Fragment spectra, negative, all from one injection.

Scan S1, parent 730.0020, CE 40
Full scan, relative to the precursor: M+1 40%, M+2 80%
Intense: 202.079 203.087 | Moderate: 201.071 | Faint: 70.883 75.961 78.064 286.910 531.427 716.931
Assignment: Tentative formulas, best first: C25H16NO25- 0.50. The first would be C25H17NO25 as [M-H]-. RT = 210 s

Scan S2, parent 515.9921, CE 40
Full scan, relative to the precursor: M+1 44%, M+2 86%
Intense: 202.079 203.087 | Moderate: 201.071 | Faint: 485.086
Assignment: Reads as copper adduct ion (CuC15H16N3O12Na-). RT = 210 s

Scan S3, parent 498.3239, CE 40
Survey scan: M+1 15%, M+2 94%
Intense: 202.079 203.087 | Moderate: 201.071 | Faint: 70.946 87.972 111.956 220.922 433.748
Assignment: Unassigned. RT = 211 s

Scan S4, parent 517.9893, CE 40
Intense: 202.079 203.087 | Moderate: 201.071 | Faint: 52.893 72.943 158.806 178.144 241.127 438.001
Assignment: Tentative formulas, best first: C17H14NO14P2- 0.20. RT = 212 s

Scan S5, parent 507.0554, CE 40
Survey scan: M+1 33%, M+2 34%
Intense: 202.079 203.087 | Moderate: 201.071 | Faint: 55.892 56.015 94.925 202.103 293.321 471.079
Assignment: Tentative formulas, best first: C25H15O12- 0.17. RT = 214 s

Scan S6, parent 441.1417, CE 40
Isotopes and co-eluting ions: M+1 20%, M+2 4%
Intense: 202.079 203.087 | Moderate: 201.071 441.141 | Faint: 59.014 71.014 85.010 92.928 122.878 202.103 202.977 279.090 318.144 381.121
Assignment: Reads as copper adduct ion (CuC17H32NO8-). RT = 215 s

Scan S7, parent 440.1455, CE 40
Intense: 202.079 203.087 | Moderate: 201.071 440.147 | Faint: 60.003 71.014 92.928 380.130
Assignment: Tentative formulas, best first: C25H27ClNO2S- 0.47. Fragments with one fitting formula: 71.014 C3H3O2-. RT = 216 s

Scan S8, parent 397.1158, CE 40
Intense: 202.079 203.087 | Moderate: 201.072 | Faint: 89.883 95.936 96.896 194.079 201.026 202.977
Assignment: Tentative formulas, best first: C19H17N4O6- 0.09; C25H15F2N2O- 0.08. The spectrum may be mixed. RT = 221 s

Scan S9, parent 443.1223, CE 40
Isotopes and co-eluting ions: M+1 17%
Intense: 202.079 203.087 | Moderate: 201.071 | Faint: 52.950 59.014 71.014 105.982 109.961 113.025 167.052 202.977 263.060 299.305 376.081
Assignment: Fragments with one fitting formula: 113.025 C5H5O3-, 71.014 C3H3O2-, 59.014 C2H3O2-. RT = 221 s

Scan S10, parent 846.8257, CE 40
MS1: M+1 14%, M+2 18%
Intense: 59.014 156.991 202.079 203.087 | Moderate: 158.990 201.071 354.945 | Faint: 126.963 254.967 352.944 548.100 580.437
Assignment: Reads as salt cluster ion (C9H15O27P2Na10-). RT = 224 s

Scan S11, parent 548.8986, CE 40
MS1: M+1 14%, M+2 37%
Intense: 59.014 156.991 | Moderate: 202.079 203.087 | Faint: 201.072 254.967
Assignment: Reads as salt cluster ion (C6H8O14F6P2Na3-). RT = 228 s

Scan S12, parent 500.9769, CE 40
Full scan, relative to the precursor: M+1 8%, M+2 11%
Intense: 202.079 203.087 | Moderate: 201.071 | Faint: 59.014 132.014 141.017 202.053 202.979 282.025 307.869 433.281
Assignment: Reads as copper adduct ion (CuC13H16N3O12S-). RT = 241 s

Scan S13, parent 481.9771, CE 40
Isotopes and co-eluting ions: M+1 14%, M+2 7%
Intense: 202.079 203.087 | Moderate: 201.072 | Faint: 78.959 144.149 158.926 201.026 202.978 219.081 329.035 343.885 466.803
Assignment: Composition C9H15N3O14P3-; not identified further. Some main peaks are unassigned, so the spectrum may be mixed. RT = 242 s

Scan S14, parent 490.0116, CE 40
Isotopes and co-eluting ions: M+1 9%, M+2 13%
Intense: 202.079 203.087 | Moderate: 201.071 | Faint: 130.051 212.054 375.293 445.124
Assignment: Tentative formulas, best first: C16H12NO17- 0.69. The first would be C16H13NO17 as [M-H]-. RT = 244 s

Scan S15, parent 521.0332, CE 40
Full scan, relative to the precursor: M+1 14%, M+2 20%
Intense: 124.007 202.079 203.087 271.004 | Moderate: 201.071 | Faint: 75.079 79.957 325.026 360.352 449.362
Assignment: Tentative formulas, best first: C21H17N2O10S2- 0.11. RT = 248 s

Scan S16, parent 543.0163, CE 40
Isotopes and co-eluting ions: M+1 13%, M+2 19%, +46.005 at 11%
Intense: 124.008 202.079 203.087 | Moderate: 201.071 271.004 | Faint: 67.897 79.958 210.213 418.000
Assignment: Tentative formulas, best first: C12H20N2O18PS- 0.29. RT = 248 s

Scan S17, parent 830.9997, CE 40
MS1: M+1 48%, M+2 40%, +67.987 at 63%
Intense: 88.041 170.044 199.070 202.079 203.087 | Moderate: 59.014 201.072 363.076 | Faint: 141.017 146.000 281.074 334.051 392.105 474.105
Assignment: Fragments with one fitting formula: 88.041 C3H6NO2-, 59.014 C2H3O2-. RT = 249 s

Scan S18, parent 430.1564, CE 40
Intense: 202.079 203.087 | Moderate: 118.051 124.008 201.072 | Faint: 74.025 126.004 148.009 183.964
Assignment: Fragments with one fitting formula: 118.051 C4H8NO3-, 74.025 C2H4NO2-. RT = 249 s

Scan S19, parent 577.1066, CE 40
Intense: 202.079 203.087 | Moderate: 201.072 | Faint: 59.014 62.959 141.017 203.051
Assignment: Unknown. RT = 249 s

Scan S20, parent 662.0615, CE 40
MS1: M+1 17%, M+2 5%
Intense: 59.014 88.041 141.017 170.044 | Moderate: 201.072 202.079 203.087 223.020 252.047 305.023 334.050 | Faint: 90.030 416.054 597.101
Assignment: Fragments with one fitting formula: 88.041 C3H6NO2-, 59.014 C2H3O2-. RT = 250 s

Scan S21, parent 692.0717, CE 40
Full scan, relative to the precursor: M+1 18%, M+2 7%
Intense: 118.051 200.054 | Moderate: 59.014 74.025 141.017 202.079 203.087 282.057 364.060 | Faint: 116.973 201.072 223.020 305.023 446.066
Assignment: Fragments with one fitting formula: 118.051 C4H8NO3-, 74.025 C2H4NO2-, 59.014 C2H3O2-. Often a marker: 74.025 (glycinate); isomers are possible. RT = 250 s

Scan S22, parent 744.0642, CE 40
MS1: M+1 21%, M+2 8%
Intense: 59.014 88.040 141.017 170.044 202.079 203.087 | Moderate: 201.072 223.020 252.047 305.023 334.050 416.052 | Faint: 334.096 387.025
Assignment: Fragments with one fitting formula: 88.040 C3H6NO2-, 59.014 C2H3O2-. RT = 250 s

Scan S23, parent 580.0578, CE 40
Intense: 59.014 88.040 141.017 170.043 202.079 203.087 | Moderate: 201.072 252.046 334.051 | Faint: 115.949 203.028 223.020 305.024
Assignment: Fragments with one fitting formula: 88.040 C3H6NO2-, 59.014 C2H3O2-. RT = 251 s

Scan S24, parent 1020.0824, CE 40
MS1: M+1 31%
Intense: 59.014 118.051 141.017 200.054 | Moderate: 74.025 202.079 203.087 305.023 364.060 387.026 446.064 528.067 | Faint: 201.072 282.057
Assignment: Fragments with one fitting formula: 118.051 C4H8NO3-, 74.025 C2H4NO2-, 59.014 C2H3O2-. RT = 251 s

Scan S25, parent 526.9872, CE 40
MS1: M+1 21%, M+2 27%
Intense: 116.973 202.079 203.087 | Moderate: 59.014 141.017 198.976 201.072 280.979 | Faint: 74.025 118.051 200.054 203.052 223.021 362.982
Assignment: Reads as salt cluster ion (C12H18O12ClNa6-). RT = 252 s

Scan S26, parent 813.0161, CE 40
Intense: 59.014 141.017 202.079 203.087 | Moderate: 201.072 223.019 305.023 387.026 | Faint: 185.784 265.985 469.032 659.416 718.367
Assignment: Reads as salt cluster ion (C20H30O20Na8K-). RT = 254 s

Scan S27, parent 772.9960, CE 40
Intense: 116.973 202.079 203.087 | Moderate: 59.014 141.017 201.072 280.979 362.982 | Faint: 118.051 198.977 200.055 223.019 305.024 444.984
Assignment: Reads as salt cluster ion (C18H27O18ClNa9-). RT = 254 s

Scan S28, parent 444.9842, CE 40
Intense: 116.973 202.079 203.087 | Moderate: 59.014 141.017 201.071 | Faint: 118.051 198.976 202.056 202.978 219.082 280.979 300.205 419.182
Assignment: Reads as salt cluster ion (C10H15O10ClNa5-). RT = 254 s

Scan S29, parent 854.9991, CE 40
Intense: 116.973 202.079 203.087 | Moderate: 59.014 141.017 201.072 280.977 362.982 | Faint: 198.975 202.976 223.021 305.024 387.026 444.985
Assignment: Reads as salt cluster ion (C20H30O20ClNa10-). RT = 254 s

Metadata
Acquired on: Thermo Orbitrap Exploris 120
Run details: run type: pooled QC; material: Tumor cells; chromatography: HILIC; Atlantis Premier BEH Z-HILIC Column (2.1 × 100 mm, 1.7 μm)
Data set: Metabolic Flux Analysis of Glycolysis and the Pentose Phosphate Pathway Using U-¹³C-Glucose Stable Isotope Tracing in Wild-type and sgTIGAR HT-29 Cl.16E Cells
